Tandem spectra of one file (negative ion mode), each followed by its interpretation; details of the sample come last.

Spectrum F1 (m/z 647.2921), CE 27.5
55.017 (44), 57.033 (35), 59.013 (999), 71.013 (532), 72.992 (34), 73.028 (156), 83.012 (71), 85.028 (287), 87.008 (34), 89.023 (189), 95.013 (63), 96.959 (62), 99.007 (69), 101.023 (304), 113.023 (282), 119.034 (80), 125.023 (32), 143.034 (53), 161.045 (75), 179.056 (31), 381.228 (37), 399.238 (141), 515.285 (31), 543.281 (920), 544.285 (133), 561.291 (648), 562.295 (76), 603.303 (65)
Ion formula probably C30H47O15-. The call may need more than this one scan.

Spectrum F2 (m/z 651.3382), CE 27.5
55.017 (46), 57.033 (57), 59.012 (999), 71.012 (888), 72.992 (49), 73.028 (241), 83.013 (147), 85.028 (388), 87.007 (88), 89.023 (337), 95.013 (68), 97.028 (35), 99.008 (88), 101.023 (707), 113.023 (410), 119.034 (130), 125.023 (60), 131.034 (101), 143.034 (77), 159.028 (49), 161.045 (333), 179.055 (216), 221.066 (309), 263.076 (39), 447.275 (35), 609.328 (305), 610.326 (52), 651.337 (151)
Likely formula C34H52O12 ([M-H]-, ion C34H51O12-).

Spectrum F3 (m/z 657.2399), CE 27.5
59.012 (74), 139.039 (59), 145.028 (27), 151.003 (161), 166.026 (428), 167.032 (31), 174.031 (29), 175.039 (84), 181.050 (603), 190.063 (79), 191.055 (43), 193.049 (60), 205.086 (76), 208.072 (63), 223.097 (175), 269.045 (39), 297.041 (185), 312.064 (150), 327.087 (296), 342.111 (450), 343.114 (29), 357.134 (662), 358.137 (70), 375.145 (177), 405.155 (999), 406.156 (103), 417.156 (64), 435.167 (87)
Likely formula C28H38O14 ([M+CH3COO]-, ion C30H41O16-).
Possible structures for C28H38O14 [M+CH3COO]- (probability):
- 0.08 COc1cc(C2OC(c3cc(OC)c(OC4OC(CO)C(O)C(O)C4O)c(OC)c3)C(CO)C2CO)cc(OC)c1O
- 0.08 COc1cc(C2OCC(C(O)c3cc(OC)c(OC4OC(CO)C(O)C(O)C4O)c(OC)c3)C2CO)cc(OC)c1O (in silico)
- 0.84 other
Annotated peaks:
- 435.167 C22H27O9-
- 417.156 C22H25O8-
- 405.155 C21H25O8-
- 375.145 C20H23O7-
- 357.134 C20H21O6-
- 342.111 C19H18O6-•
- 327.087 C18H15O6-
- 312.064 C17H12O6-•
- 297.041 C16H9O6-
- 223.097 C12H15O4-
- 181.050 C9H9O4-

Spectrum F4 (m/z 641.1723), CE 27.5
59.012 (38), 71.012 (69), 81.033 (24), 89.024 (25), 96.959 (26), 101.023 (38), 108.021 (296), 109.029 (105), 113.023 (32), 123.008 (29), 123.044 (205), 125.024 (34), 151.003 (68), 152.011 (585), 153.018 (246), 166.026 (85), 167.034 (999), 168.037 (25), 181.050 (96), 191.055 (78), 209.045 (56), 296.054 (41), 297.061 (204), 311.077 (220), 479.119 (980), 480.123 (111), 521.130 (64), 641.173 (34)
Mass differences fit C6H10O5 to 479.119. Low-mass fragments fit 166.026 C6H4N3O3-, 108.021 C4H2N3O-. No confident formula. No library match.

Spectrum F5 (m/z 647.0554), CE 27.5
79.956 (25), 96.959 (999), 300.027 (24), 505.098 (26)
Likely inorganic or metal-containing ion.

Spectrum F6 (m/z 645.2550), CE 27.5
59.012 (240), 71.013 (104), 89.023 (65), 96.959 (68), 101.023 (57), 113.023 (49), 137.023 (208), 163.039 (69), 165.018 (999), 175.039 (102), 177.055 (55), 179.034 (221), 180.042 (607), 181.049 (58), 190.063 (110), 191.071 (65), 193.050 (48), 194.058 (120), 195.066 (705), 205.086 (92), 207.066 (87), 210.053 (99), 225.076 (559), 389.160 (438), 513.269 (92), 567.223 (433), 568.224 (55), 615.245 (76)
Ranked ion formulas (unconfirmed): C27H42N4O12P- (97% of fragment height). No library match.

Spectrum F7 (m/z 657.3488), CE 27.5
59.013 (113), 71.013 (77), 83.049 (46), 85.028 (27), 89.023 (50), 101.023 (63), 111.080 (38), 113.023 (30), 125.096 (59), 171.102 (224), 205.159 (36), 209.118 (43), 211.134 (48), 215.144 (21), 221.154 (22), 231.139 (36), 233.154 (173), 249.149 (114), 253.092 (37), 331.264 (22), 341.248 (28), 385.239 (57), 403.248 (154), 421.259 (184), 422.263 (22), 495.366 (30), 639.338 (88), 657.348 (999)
Likely formula C33H54O13 ([M-H]-, ion C33H53O13-).
Annotated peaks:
- 657.348 precursor
- 639.338 C33H51O12- (loss of H2O)
- 421.259 C24H37O6-
- 403.248 C24H35O5-
- 385.239 C24H33O4-
- 331.264 C22H35O2-
- 253.092 C9H17O8-
- 249.149 C15H21O3-
- 233.154 C15H21O2-
- 231.139 C15H19O2-
- 221.154 C14H21O2-
- 215.144 C15H19O-
- 211.134 C12H19O3-
- 209.118 C12H17O3-
- 125.096 C8H13O-

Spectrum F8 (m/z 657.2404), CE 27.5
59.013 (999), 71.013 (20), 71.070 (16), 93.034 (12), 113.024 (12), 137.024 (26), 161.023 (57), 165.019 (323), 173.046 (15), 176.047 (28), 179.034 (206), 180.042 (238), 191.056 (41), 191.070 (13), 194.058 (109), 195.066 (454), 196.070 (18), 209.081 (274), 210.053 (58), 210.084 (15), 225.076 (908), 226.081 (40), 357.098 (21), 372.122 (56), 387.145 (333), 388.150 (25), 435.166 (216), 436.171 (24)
Composition C30H41O16-; not identified further.
Annotated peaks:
- 435.166 C22H27O9-
- 387.145 C21H23O7-
- 225.076 C11H13O5-
- 209.081 C11H13O4-
- 195.066 C10H11O4-
- 194.058 C10H10O4-•
- 191.056 C7H11O6-
- 179.034 C9H7O4-
- 165.019 C8H5O4-

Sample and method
Source given for the study: Hemerocallis fulva
Mass spectrometer: Q Exactive
Project: Reference metabolome of Hemerocallis fulva, several tissues, redundant spectra removed
